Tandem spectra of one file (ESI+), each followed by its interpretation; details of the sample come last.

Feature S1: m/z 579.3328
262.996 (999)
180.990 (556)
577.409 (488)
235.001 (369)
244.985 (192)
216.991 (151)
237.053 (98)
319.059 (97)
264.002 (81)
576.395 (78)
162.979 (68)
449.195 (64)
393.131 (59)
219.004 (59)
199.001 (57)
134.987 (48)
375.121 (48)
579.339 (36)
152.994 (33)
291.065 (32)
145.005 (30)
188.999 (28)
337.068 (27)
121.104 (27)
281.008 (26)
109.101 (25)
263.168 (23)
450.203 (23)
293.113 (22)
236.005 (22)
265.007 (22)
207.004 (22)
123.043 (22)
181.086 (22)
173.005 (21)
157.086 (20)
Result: Best ion formula, uncertain: C28H52O10P+. Another ion of the same compound would help confirm this. Estimated probability 0.76. Retention time: 8.8 min.
Peaks: m/z 449.195 C20H34O9P+ | m/z 393.131 C16H26O9P+ | m/z 244.985 C8H6O7P+ | m/z 219.004 C7H8O6P+ | m/z 216.991 C7H6O6P+ | m/z 180.990 C4H6O6P+ | m/z 162.979 C4H4O5P+

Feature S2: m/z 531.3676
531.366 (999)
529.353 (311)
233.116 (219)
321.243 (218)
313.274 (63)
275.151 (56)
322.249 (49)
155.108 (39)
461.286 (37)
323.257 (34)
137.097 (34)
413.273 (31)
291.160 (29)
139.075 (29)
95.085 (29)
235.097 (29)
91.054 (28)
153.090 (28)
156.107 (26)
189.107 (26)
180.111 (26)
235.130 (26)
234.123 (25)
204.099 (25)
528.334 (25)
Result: Ion C30H52NaO6+, likely [M+Na]+ of C30H52O6; structure open. Estimated probability 0.90. Retention time: 8.9 min.
Peaks: m/z 531.366 C30H52NaO6+ (precursor) | m/z 461.286 C25H42NaO6+ loss of C5H10 | m/z 413.273 C24H38NaO4+ | m/z 313.274 C19H37O3+ | m/z 275.151 C13H23O6+ | m/z 235.130 C12H20NaO3+ | m/z 155.108 C9H15O2+ | m/z 137.097 C9H13O+

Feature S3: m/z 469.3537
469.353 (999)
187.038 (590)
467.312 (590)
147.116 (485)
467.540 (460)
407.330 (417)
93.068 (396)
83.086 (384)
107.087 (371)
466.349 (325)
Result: Best ion formula, uncertain: C27H49O6+. A better scan would help confirm this. Retention time: 9.0 min.

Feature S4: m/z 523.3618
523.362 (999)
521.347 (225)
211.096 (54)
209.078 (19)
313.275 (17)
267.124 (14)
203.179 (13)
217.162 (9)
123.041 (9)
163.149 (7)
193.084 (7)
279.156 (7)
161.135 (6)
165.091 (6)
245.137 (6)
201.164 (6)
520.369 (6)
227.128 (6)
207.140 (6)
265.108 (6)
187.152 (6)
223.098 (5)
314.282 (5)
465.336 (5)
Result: Best ion formula, uncertain: C28H52NaO7+. Retention time: 9.1 min.

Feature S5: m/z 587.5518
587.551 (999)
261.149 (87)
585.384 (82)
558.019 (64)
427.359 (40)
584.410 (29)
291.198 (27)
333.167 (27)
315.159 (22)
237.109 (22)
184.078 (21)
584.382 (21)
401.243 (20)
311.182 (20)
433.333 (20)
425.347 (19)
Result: Ion formula C36H72N2NaO2+; adduct and structure open. Another ion of the same compound would help confirm this. Retention time: 9.2 min.

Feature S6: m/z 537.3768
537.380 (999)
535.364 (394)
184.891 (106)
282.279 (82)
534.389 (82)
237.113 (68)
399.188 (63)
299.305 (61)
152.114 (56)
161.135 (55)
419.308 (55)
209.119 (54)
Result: Best ion formula, uncertain: C29H54NaO7+. A better scan would help confirm this. Retention time: 9.4 min.

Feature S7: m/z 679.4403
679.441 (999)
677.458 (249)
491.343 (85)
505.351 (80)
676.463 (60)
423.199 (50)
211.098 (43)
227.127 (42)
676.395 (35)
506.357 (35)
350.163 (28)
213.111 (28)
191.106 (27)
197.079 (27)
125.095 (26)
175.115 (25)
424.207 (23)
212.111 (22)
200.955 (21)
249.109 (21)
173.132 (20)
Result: Best ion formula, uncertain: C36H64NaO10+. A better scan would help confirm this. Estimated probability 0.74. Retention time: 9.5 min.
Peaks: m/z 679.441 C36H64NaO10+ (precursor) | m/z 491.343 C29H47O6+ | m/z 423.199 C20H32NaO8+ | m/z 249.109 C12H18NaO4+ | m/z 211.098 C11H15O4+ | m/z 197.079 C8H14NaO4+ | m/z 125.095 C6H14NaO+

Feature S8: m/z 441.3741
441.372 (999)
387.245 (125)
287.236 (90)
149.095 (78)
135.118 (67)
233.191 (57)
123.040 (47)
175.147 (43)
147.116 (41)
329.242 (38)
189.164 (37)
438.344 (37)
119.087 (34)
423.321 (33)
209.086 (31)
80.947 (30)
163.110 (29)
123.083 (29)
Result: Ion formula C30H49O2+; adduct and structure open. A better scan would help confirm this. Retention time: 9.5 min.

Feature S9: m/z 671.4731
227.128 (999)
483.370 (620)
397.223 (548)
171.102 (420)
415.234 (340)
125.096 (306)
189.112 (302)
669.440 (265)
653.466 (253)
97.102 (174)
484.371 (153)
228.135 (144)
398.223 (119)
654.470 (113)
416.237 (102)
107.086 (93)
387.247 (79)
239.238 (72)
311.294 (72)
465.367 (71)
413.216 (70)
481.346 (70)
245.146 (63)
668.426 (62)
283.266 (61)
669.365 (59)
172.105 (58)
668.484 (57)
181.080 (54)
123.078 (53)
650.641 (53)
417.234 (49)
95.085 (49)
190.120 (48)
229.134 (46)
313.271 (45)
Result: Best ion formula, uncertain: C37H67O10+. Retention time: 9.6 min.
Peaks: m/z 653.466 C37H65O9+ loss of H2O | m/z 483.370 C28H51O6+ | m/z 415.234 C21H35O8+ | m/z 413.216 C21H33O8+ | m/z 397.223 C21H33O7+ | m/z 313.271 C19H37O3+ | m/z 311.294 C20H39O2+ | m/z 283.266 C18H35O2+ | m/z 239.238 C16H31O+ | m/z 227.128 C12H19O4+ | m/z 189.112 C9H17O4+ | m/z 171.102 C9H15O3+ | m/z 125.096 C8H13O+ | m/z 107.086 C8H11+ | m/z 97.102 C7H13+ | m/z 95.085 C7H11+

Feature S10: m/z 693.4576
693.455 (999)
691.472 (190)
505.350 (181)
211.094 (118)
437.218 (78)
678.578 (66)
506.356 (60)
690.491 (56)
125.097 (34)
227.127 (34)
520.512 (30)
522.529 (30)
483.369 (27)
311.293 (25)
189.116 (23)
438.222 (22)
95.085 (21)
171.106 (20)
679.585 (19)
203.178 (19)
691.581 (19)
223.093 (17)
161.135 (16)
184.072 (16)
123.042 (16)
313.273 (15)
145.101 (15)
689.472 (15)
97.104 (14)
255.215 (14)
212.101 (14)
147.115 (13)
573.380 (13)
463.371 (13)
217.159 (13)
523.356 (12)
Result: Ion formula C37H66NaO10+; adduct and structure open. Class: Glycerolipids. A better scan would help confirm this. Estimated probability 0.96. Retention time: 9.6 min.
Peaks: m/z 693.455 C37H66NaO10+ (precursor) | m/z 523.356 C26H51O10+ | m/z 437.218 C21H34NaO8+ | m/z 313.273 C19H37O3+ | m/z 311.293 C20H39O2+ | m/z 223.093 C10H16NaO4+ | m/z 211.094 C9H16NaO4+ | m/z 161.135 C12H17+ | m/z 125.097 C8H13O+ | m/z 123.042 C5H8NaO2+

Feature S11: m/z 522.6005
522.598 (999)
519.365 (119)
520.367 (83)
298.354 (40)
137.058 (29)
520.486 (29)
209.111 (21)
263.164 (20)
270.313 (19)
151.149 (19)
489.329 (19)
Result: Best ion formula, uncertain: C36H76N+. A better scan would help confirm this. Retention time: 9.7 min.

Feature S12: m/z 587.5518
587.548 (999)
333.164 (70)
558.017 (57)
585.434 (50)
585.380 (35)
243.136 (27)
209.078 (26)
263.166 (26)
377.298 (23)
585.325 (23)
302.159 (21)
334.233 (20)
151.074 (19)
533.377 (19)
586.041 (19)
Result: Ion formula C36H72N2NaO2+; adduct and structure open. Another ion of the same compound would help confirm this. Retention time: 9.8 min.

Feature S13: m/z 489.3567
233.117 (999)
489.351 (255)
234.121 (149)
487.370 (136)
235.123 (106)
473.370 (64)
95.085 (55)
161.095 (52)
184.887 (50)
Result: Best ion formula, uncertain: C28H50NaO5+. Estimated probability 0.58. Retention time: 9.8 min.

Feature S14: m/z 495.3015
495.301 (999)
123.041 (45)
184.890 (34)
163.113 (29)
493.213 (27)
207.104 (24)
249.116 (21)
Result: Ion formula C29H45NaO3P+; adduct and structure open. Another ion of the same compound would help confirm this. Retention time: 9.9 min.

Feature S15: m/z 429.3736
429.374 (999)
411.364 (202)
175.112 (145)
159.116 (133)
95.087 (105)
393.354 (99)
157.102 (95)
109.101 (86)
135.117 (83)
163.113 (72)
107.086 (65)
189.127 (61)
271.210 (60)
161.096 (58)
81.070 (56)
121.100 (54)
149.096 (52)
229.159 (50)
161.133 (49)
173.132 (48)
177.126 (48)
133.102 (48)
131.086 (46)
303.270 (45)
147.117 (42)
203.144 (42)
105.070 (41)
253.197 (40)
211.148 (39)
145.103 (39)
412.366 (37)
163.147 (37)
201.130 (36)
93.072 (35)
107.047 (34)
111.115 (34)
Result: Ion C29H49O2+, likely [M+H]+ of C29H48O2; structure open. Estimated probability 0.88. Retention time: 10.0 min.
Candidates for C29H48O2 [M+H]+, with the chance of each: CCC(CCC(C)C1CCC2C3C(=O)C=C4CC(O)CCC4(C)C3CCC12C)C(C)C, p=0.30 | CCC(CCC(C)C1CCC2C3C(C=O)=C4CC(O)CCC4(C)C3CCC12C)C(C)C, p=0.08 | Stigmastane-3,6-dione, CCC(CCC(C)C1CCC2C3CC(=O)C4CC(=O)CCC4(C)C3CCC12C)C(C)C, p=0.05 | CCC(CCC(C)C1CCC2C3C(=O)C(=O)C4CCCCC4(C)C3CCC12C)C(C)C, p=0.03 | not listed, p=0.54
Peaks: m/z 429.374 C29H49O2+ (precursor) | m/z 411.364 C29H47O+ loss of H2O | m/z 393.354 C29H45+ loss of 2 H2O | m/z 303.270 C21H35O+ | m/z 229.159 C16H21O+ | m/z 211.148 C16H19+ | m/z 203.144 C14H19O+ | m/z 201.130 C14H17O+ | m/z 189.127 C13H17O+ | m/z 175.112 C12H15O+ | m/z 173.132 C13H17+ | m/z 163.113 C11H15O+ | m/z 161.133 C12H17+ | m/z 161.096 C11H13O+ | m/z 159.116 C12H15+ | m/z 157.102 C12H13+ | m/z 149.096 C10H13O+ | m/z 147.117 C11H15+ | m/z 145.103 C11H13+ | m/z 135.117 C10H15+ | m/z 133.102 C10H13+ | m/z 131.086 C10H11+ | m/z 121.100 C9H13+ | m/z 109.101 C8H13+ | m/z 107.086 C8H11+ | m/z 105.070 C8H9+ | m/z 95.087 C7H11+ | m/z 93.072 C7H9+ | m/z 81.070 C6H9+

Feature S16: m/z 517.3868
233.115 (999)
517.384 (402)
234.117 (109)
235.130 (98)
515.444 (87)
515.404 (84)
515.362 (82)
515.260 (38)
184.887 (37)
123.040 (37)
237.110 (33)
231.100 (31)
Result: Ion C30H54NaO5+, likely [M+Na]+ of C30H54O5; structure open. Estimated probability 0.86. Retention time: 10.2 min.
Peaks: m/z 517.384 C30H54NaO5+ (precursor) | m/z 235.130 C12H20NaO3+

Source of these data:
Organism or sample type: Homo sapiens
MS platform: maXis
Preparation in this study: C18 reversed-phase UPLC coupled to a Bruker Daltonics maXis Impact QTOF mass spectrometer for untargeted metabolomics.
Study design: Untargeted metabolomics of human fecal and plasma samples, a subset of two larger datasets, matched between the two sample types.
Sample: method: C18 RP-UPLC, Bruker maXis Impact
Project: ONR Fecal match - ONR Plasma match
Accession: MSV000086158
